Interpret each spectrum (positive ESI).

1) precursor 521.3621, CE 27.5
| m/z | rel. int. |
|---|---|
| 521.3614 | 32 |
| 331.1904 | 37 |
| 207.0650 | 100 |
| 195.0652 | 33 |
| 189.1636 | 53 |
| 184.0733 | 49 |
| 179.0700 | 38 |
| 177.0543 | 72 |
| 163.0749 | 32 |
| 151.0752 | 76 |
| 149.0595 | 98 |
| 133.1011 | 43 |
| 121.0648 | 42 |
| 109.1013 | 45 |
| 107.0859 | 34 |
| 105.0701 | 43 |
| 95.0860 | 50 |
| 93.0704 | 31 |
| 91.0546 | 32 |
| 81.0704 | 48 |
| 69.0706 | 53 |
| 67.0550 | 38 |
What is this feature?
By mass alone: 133.1011 C10H13+, 109.1013 C8H13+, 105.0701 C8H9+, 95.0860 C7H11+, 81.0704 C6H9+.

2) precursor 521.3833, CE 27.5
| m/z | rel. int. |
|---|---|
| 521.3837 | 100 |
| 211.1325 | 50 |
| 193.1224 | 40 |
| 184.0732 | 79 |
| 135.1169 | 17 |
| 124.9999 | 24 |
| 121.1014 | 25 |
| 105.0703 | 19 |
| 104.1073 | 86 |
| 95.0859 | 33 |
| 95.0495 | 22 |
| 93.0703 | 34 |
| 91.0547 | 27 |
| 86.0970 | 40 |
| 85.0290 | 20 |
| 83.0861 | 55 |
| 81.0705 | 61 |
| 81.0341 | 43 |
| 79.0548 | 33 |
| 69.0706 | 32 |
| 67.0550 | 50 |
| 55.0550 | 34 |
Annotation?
By mass alone: 104.1073 C5H14NO+, 86.0970 C5H12N+, 83.0861 C6H11+, 81.0705 C6H9+, 81.0341 C5H5O+.

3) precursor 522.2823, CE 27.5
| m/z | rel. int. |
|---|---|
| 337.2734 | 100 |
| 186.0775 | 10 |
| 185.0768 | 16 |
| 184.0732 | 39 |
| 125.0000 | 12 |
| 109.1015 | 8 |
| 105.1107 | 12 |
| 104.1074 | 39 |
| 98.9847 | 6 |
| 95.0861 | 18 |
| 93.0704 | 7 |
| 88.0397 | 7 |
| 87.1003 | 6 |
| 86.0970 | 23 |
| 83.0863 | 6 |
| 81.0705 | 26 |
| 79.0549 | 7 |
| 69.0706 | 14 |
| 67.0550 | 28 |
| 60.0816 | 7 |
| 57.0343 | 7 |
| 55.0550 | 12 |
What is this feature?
Assigned ions: 337.2734 C21H37O3+, 184.0732 C5H15NO4P+, 104.1074 C5H14NO+, 86.0970 C5H12N+, 81.0705 C6H9+, 67.0550 C5H7+. A weak lead: LPS 18:2, C24H44NO9P, [M+H]+.

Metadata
Organism listed for the study: Cinnamomum camphora
Instrument: Q Exactive
Dataset: Reference metabolome of Cinnamomum camphora, several tissues, redundant spectra removed
